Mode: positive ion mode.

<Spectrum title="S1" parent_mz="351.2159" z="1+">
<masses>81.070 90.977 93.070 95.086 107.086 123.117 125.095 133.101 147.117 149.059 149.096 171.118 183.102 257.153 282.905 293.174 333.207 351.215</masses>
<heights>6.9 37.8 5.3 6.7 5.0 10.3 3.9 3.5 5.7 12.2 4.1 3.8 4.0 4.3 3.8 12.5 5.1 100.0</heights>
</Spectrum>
Mass differences fit H2O to 333.207. Main product ions: 293.174 C17H25O4+, 149.059 C9H9O2+, 123.117 C9H15+, 81.070 C6H9+. Tentative composition C20H31O5+. RT = 2.8 min

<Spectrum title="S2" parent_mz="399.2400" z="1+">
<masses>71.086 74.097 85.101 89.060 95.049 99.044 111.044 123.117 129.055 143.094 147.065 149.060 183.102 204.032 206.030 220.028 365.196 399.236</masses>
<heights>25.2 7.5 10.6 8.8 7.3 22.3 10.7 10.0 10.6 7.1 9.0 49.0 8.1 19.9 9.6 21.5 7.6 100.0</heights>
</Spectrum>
Tentative composition C21H35O7+. A better scan would help confirm this. RT = 2.9 min

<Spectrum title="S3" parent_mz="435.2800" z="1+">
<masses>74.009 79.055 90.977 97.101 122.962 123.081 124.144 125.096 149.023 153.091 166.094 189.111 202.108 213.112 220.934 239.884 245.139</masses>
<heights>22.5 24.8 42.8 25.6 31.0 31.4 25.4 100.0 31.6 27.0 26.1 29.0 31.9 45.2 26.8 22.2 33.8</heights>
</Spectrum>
Small ions: 97.101 C7H13+, 79.055 C6H7+. RT = 2.9 min

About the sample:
Acquired on: Q Exactive
Study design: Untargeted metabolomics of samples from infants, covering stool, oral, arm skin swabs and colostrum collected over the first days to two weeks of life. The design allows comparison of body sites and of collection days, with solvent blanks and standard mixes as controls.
Run type: blank
Method: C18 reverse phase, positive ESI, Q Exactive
Keywords: SEED, untargeted metabolomics, fecal
Repository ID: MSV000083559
